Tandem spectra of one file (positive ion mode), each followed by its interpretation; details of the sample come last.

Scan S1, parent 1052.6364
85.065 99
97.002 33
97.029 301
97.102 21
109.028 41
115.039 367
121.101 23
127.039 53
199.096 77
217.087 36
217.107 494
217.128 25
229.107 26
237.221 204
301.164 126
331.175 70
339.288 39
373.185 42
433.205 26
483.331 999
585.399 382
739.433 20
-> Fragments with one fitting formula: 127.039 C6H7O3+, 115.039 C5H7O3+, 97.029 C5H5O2+, 85.065 C5H9O+. Formula: undetermined. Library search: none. Eluted at 1295 s.

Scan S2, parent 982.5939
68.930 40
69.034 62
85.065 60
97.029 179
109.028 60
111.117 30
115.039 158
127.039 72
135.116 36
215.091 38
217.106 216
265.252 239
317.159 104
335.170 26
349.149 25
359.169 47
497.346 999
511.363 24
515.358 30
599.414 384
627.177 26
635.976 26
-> Fragments with one fitting formula: 127.039 C6H7O3+, 115.039 C5H7O3+, 109.028 C6H5O2+, 97.029 C5H5O2+, 85.065 C5H9O+, 69.034 C4H5O+. Formula: undetermined. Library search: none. Eluted at 1309 s.

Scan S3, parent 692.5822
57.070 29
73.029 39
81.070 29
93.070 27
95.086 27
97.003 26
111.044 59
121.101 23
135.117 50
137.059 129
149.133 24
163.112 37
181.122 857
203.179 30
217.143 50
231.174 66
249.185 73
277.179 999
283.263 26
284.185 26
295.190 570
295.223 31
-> Ranked ion formulas (unconfirmed): C42H78NO6+, score 0.88. If right, neutral C42H74O6, [M+NH4]+. Under C42H78NO6+: fragment formulas: 295.190 C17H27O4+, 277.179 C17H25O3+, 249.185 C16H25O2+, 231.174 C16H23O+, 217.143 C11H21O4+, 181.122 C11H17O2+, 137.059 C8H9O2+, 135.117 C10H15+, 111.044 C6H7O2+. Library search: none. Eluted at 1294 s.

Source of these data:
Source: Solanum
Acquired on: Q Exactive Plus
Preparation in this study: Herbarium plant material extracted; LC-MS/MS on Q Exactive Plus in positive mode.
This injection: method: positive mode, Q Exactive Plus; material: herbarium plant specimen
Project: RFA Herbarium Solanum samples 2018
Keywords: Solanum, Herbarium
MassIVE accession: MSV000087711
